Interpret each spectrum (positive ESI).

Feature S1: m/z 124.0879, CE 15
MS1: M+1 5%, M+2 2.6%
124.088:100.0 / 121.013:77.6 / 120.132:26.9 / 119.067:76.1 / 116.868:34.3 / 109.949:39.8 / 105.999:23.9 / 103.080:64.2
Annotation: Tentative composition C6H10N3+. A better scan would help confirm this. Some main peaks are unassigned, so the spectrum may be mixed. RT 10.8 min.

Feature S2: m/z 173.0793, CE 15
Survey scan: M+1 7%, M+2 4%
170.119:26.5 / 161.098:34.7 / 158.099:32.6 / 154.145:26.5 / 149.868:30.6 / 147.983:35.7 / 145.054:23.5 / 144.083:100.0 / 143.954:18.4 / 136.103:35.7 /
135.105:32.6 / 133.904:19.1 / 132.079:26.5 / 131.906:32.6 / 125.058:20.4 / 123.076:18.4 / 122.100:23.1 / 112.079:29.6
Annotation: No confident match or formula. RT 12.0 min.

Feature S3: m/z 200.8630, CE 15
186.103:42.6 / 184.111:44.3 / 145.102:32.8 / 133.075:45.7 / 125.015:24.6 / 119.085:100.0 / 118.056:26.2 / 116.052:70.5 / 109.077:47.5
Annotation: Not annotated. The spectrum may be mixed. RT 10.6 min.

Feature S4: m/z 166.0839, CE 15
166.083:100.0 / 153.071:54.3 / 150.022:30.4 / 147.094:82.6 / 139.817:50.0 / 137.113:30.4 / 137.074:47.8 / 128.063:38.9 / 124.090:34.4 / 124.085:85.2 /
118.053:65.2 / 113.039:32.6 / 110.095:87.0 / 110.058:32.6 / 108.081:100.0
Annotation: Tentative composition C7H13NNaO2+. This ion alone may not settle the call. Some main peaks are unassigned, so the spectrum may be mixed. The spectrum may be mixed. RT 13.0 min.

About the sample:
MS platform: Waters SYNAPT G2-S
